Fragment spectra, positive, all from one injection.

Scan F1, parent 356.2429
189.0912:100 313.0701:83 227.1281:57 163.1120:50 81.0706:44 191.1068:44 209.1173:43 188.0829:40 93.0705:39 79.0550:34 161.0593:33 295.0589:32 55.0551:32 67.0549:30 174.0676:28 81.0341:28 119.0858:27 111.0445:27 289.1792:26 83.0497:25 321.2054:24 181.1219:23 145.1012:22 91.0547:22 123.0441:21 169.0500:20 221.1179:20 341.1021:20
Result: Tentative composition C19H34NO5+. (p = 0.82). Collision energy 27.5.
Fragment ions: 227.1281 C12H19O4+; 209.1173 C12H17O3+; 191.1068 C12H15O2+; 189.0912 C12H13O2+; 188.0829 C12H12O2+•; 181.1219 C11H17O2+; 174.0676 C11H10O2+•; 169.0500 C8H9O4+; 163.1120 C11H15O+; 161.0593 C10H9O2+; 145.1012 C11H13+; 123.0441 C7H7O2+; 119.0858 C9H11+; 111.0445 C6H7O2+; 93.0705 C7H9+; 91.0547 C7H7+; 83.0497 C5H7O+; 81.0706 C6H9+; 81.0341 C5H5O+; 79.0550 C6H7+; 67.0549 C5H7+; 55.0551 C4H7+

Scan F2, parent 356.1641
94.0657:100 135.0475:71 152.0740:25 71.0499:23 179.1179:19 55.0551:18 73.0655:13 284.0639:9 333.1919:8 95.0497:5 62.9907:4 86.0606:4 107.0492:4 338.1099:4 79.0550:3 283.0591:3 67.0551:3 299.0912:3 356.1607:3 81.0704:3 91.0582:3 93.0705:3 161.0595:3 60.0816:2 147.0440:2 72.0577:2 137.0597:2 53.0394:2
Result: Ranked ion formulas (unconfirmed): C16H26N3O4S+ 0.38. By mass alone: 94.0657 C6H8N+. Collision energy 27.5.

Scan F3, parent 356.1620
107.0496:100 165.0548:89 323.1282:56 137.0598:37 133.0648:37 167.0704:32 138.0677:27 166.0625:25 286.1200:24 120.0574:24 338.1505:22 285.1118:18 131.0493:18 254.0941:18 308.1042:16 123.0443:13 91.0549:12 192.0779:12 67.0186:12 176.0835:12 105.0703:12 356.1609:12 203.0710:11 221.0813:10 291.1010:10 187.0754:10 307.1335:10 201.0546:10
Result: Ranked ion formulas (unconfirmed): C17H27NO5P+ 0.24. By mass alone: 133.0648 C9H9O+, 123.0443 C7H7O2+, 107.0496 C7H7O+, 105.0703 C8H9+, 91.0549 C7H7+. Collision energy 27.5.

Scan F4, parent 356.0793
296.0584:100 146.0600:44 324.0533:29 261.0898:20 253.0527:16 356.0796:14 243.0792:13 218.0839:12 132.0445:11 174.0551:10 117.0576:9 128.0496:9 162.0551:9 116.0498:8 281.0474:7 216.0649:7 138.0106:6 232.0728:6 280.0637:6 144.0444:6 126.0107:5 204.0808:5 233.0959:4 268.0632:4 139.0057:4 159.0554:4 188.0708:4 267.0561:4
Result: Ion C18H15ClN3O3+, likely [M+H]+ of C18H14ClN3O3; structure open. (p = 0.78). Collision energy 27.5.
Fragment ions: 356.0796 C18H15ClN3O3+ (precursor); 324.0533 C17H11ClN3O2+ loss of CH4O; 296.0584 C16H11ClN3O+ loss of C2H4O2; 281.0474 C16H10ClN2O+ loss of C2H5NO2; 280.0637 C16H11ClN3+ loss of C2H4O3; 268.0632 C15H11ClN3+ loss of C3H4O3; 261.0898 C16H11N3O+•; 253.0527 C15H10ClN2+; 243.0792 C16H9N3+•; 233.0959 C17H13O+; 232.0728 C11H10N3O3+; 218.0839 C15H10N2+•; 204.0808 C15H10N+; 188.0708 C11H10NO2+; 174.0551 C10H8NO2+; 162.0551 C9H8NO2+; 159.0554 C9H7N2O+; 146.0600 C9H8NO+; 144.0444 C9H6NO+; 139.0057 C6H4ClN2+; 138.0106 C7H5ClN+; 132.0445 C8H6NO+; 128.0496 C9H6N+; 126.0107 C6H5ClN+; 116.0498 C8H6N+

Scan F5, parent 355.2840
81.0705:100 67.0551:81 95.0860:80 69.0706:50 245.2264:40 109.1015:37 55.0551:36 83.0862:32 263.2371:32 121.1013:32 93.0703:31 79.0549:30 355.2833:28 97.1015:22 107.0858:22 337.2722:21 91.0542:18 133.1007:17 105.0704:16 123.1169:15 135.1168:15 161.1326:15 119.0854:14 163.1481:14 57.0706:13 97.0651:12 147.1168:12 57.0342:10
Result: Ion C21H39O4+, likely [M+H]+ of C21H38O4; structure open. (p = 0.96). Collision energy 27.5.
Fragment ions: 355.2833 C21H39O4+ (precursor); 263.2371 C18H31O+ loss of C3H8O3; 245.2264 C18H29+; 163.1481 C12H19+; 161.1326 C12H17+; 147.1168 C11H15+; 135.1168 C10H15+; 133.1007 C10H13+; 123.1169 C9H15+; 121.1013 C9H13+; 119.0854 C9H11+; 109.1015 C8H13+; 107.0858 C8H11+; 105.0704 C8H9+; 97.1015 C7H13+; 97.0651 C6H9O+; 95.0860 C7H11+; 93.0703 C7H9+; 91.0542 C7H7+; 83.0862 C6H11+; 81.0705 C6H9+; 79.0549 C6H7+; 69.0706 C5H9+; 67.0551 C5H7+; 57.0706 C4H9+; 57.0342 C3H5O+; 55.0551 C4H7+

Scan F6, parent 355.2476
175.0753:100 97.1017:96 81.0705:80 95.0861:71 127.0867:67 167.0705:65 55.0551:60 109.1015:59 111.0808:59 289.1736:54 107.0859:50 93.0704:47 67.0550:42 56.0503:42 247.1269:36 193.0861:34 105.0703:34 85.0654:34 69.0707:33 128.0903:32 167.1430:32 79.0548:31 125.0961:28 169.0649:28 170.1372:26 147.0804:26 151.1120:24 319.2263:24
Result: Neutral losses: 2 H2O to 319.2263. By mass alone: 167.1430 C11H19O+, 167.0705 C9H11O3+, 151.1120 C10H15O+, 147.0804 C10H11O+, 127.0867 C6H11N2O+, 125.0961 C8H13O+, 111.0808 C7H11O+, 109.1015 C8H13+, 107.0859 C8H11+, 105.0703 C8H9+, 97.1017 C7H13+, 95.0861 C7H11+, 93.0704 C7H9+, 85.0654 C5H9O+, 79.0548 C6H7+. Collision energy 27.5.

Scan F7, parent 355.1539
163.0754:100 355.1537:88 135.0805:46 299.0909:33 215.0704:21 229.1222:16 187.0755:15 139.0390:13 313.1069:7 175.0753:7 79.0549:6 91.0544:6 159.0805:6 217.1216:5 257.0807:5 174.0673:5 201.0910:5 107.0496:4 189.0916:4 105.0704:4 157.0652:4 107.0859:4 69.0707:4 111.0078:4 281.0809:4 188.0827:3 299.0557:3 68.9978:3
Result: Ion C21H23O5+, likely [M+H]+ of C21H22O5; structure open. (p = 0.84). Collision energy 27.5.
Fragment ions: 355.1537 C21H23O5+ (precursor); 313.1069 C18H17O5+ loss of C3H6; 257.0807 C15H13O4+ loss of C6H10O; 229.1222 C15H17O2+; 215.0704 C13H11O3+; 201.0910 C13H13O2+; 189.0916 C12H13O2+; 187.0755 C12H11O2+; 175.0753 C11H11O2+; 163.0754 C10H11O2+; 159.0805 C11H11O+; 157.0652 C11H9O+; 139.0390 C7H7O3+; 135.0805 C9H11O+; 107.0859 C8H11+; 107.0496 C7H7O+; 105.0704 C8H9+; 91.0544 C7H7+; 79.0549 C6H7+

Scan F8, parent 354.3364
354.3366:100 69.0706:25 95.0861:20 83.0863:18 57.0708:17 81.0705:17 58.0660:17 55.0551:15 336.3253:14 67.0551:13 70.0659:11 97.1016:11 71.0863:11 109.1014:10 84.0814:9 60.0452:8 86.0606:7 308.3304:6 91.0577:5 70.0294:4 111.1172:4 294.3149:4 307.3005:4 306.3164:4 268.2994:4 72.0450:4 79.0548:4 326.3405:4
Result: Ion C22H44NO2+, likely [M+H]+ of C22H43NO2; structure open. (p = 0.75). Collision energy 27.5.
Fragment ions: 354.3366 C22H44NO2+ (precursor); 307.3005 C21H39O+ loss of CH5NO; 306.3164 C21H40N+ loss of CH4O2; 268.2994 C18H38N+ loss of C4H6O2; 111.1172 C8H15+; 109.1014 C8H13+; 97.1016 C7H13+; 95.0861 C7H11+; 86.0606 C4H8NO+; 84.0814 C5H10N+; 83.0863 C6H11+; 81.0705 C6H9+; 79.0548 C6H7+; 72.0450 C3H6NO+; 71.0863 C5H11+; 70.0659 C4H8N+; 70.0294 C3H4NO+; 69.0706 C5H9+; 67.0551 C5H7+; 60.0452 C2H6NO+; 58.0660 C3H8N+; 57.0708 C4H9+; 55.0551 C4H7+

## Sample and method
Organism listed for the study: Artocarpus heterophyllus
Instrument: Q Exactive
Dataset: Reference metabolome of Artocarpus heterophyllus, several tissues, redundant spectra removed
